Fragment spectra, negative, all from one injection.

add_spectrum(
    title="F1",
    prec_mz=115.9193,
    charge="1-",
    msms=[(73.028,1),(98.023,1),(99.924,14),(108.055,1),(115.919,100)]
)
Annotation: Likely inorganic or metal-containing ion. Confidence 0.80. Retention 1803 s. Collision energy 21.5.

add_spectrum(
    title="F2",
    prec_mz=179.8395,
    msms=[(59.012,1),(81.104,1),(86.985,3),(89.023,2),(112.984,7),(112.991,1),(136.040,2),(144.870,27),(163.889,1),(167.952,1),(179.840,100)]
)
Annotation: Likely inorganic or metal-containing ion. Confidence 0.80. Retention 1801 s. Collision energy 21.5.

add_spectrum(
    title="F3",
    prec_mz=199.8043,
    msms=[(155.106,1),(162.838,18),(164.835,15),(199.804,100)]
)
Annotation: Likely inorganic or metal-containing ion. This scan alone may not settle the call. Confidence 0.78. Retention 1806 s. Collision energy 21.5.

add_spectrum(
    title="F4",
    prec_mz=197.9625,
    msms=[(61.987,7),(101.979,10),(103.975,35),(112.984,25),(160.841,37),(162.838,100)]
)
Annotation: Likely inorganic or metal-containing ion. Confidence 0.80. The spectrum may be mixed. Retention 1806 s. Collision energy 21.5.

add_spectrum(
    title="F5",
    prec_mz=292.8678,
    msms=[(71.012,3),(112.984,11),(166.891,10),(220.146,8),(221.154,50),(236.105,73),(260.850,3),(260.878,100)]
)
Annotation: Likely inorganic or metal-containing ion. Confidence 0.80. The spectrum may be mixed. Retention 1803 s. Collision energy 21.5.

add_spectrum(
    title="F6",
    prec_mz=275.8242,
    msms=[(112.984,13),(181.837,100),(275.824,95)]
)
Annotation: Likely inorganic or metal-containing ion. This scan alone may not settle the call. Confidence 0.78. Retention 1803 s. Collision energy 21.5.

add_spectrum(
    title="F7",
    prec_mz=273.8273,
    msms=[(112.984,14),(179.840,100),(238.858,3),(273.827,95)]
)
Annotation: Likely inorganic or metal-containing ion. This scan alone may not settle the call. Confidence 0.78. Retention 1801 s. Collision energy 21.5.

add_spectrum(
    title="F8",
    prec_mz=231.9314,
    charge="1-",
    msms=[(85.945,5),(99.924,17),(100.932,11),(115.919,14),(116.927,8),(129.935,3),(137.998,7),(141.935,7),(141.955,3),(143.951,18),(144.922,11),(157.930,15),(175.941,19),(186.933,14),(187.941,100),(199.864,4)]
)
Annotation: Likely inorganic or metal-containing ion. Confidence 0.80. Retention 1803 s. Collision energy 21.5.

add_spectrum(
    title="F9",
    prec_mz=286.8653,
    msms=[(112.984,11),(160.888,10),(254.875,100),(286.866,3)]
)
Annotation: Likely inorganic or metal-containing ion. This scan alone may not settle the call. Confidence 0.78. Retention 1802 s. Collision energy 21.5.

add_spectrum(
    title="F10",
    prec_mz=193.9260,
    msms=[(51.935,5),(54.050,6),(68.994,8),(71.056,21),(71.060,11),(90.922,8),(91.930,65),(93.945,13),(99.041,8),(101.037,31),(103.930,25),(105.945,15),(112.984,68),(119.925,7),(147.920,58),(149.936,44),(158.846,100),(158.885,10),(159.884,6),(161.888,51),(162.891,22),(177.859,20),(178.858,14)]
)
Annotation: Likely inorganic or metal-containing ion. Confidence 0.80. The spectrum may be mixed. Retention 1802 s. Collision energy 21.5.

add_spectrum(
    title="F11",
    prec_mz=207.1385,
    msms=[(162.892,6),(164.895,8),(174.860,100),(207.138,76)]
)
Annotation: Likely inorganic or metal-containing ion. Confidence 0.80. The spectrum may be mixed. Retention 1801 s. Collision energy 21.5.

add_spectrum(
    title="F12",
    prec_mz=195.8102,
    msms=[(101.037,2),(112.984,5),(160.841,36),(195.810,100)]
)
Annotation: Likely inorganic or metal-containing ion. Confidence 0.80. Retention 1804 s. Collision energy 21.5.

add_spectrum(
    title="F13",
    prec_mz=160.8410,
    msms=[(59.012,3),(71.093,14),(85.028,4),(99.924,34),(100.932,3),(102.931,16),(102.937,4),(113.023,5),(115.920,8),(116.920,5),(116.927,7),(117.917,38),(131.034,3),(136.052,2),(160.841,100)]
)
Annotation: Likely inorganic or metal-containing ion. Confidence 0.80. The spectrum may be mixed. Retention 1805 s. Collision energy 21.5.

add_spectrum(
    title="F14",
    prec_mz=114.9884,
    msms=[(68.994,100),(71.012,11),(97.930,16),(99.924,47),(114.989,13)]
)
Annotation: Likely inorganic or metal-containing ion. This scan alone may not settle the call. Confidence 0.78. The spectrum may be mixed. Retention 1805 s. Collision energy 21.5.

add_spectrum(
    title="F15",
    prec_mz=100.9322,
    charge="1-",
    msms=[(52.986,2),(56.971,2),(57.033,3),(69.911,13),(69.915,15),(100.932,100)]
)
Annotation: Likely inorganic or metal-containing ion. This scan alone may not settle the call. Confidence 0.77. Retention 1803 s. Collision energy 21.5.

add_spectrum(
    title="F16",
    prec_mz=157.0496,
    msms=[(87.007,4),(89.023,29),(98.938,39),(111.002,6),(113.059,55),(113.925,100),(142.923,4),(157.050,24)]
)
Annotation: Likely inorganic or metal-containing ion. This scan alone may not settle the call. Confidence 0.78. The spectrum may be mixed. Retention 1805 s. Collision energy 21.5.

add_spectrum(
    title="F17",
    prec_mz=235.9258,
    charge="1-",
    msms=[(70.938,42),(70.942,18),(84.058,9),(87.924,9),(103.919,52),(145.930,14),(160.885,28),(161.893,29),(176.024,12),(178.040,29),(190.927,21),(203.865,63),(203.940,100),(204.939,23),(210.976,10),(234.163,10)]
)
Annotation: Likely inorganic or metal-containing ion. Confidence 0.80. Retention 1805 s. Collision energy 21.5.

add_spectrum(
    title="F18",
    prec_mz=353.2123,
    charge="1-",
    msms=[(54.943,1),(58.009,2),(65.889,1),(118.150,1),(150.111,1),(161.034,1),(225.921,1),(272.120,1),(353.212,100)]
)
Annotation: Ion formula probably C23H29O3-. This scan alone may not settle the call. Retention 1803 s. Collision energy 21.5.

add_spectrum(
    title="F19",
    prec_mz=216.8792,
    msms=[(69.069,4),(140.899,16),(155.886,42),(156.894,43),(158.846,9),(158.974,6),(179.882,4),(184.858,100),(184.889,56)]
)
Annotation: Likely inorganic or metal-containing ion. Confidence 0.80. Retention 1805 s. Collision energy 21.5.

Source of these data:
Organism or sample type: Solanum lycopersicum
Mass spectrometer: Thermo Q Exactive Plus Orbitrap
Preparation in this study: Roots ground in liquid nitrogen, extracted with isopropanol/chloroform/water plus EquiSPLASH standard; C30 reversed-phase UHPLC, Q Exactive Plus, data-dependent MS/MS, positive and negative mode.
Sample metadata: extract: isopropanol/chloroform/methanol lipid extraction; strain: Moneymaker; treatment: hypoxia (48 h waterlogging); method: C30 reversed phase, negative mode; material: roots
Data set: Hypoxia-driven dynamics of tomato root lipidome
